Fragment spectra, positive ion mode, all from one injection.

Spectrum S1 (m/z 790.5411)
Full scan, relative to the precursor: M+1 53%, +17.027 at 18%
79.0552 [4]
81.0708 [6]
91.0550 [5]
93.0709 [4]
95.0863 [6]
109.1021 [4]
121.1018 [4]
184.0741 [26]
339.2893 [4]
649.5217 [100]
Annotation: Ion formula C45H77NO8P+; adduct and structure open. Elutes at 9.2 min. Energy setting: 25.

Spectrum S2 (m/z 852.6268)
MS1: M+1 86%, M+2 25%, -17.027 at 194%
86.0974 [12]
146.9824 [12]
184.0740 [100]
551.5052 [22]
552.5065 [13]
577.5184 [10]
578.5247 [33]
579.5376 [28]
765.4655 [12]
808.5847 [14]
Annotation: Fragments with one fitting formula: 86.0974 C5H12N+. Elutes at 9.2 min. Energy setting: 25.

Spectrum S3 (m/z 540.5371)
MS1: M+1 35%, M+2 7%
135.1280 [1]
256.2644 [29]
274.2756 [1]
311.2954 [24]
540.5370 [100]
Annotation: Ion formula C34H70NO3+; adduct and structure open. This scan alone may not settle the call. Elutes at 9.2 min. Energy setting: 25.

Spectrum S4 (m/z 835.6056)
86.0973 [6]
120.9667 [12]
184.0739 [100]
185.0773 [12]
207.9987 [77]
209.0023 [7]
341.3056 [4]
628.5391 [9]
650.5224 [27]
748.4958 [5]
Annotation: Probably PC 40:6, C48H84NO8P, as [M+H]+. What was isolated is the M+1 isotope of that ion. The spectrum may be mixed. Elutes at 9.2 min. Energy setting: 25.

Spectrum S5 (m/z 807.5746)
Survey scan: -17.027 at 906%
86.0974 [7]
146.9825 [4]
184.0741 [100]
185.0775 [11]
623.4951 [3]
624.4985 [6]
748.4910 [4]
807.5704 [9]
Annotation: Probably PC 38:6, C46H80NO8P, as [M+H]+. What was isolated is the M+1 isotope of that ion. Elutes at 9.1 min. Energy setting: 25.

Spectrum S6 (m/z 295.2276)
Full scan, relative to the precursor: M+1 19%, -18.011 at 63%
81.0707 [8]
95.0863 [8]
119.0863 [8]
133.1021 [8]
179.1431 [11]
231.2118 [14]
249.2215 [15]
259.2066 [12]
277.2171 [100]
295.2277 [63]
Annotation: Likely formula C18H30O3 ([M+H]+, ion C18H31O3+). Elutes at 9.2 min. Energy setting: 25.

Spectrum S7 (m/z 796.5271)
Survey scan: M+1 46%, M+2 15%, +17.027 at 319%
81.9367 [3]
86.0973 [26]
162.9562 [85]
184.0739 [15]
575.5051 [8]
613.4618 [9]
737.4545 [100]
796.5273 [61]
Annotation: Ion formula probably C42H80KNO8P+. Class: Glycerophospholipids. Elutes at 9.2 min. Energy setting: 25.
Peak formulas, by exact mass: m/z 86.0973 C5H12N+; m/z 162.9562 C2H5KO4P+; m/z 184.0739 C5H15NO4P+; m/z 796.5273 precursor

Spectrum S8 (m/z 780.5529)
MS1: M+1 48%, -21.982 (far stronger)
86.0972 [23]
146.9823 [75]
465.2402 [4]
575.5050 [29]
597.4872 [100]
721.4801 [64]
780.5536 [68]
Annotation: Ion formula C42H80NNaO8P+; adduct and structure open. Elutes at 9.2 min. Energy setting: 25.

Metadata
Sample origin: Mus musculus
Instrument: Thermo Q Exactive Plus Orbitrap
Genotype: LBP overexpression knock-in (LBP KI/KI)
Treatment: high-fat diet
Method: positive mode, reversed phase C18
Time: 16 weeks
Material: liver
This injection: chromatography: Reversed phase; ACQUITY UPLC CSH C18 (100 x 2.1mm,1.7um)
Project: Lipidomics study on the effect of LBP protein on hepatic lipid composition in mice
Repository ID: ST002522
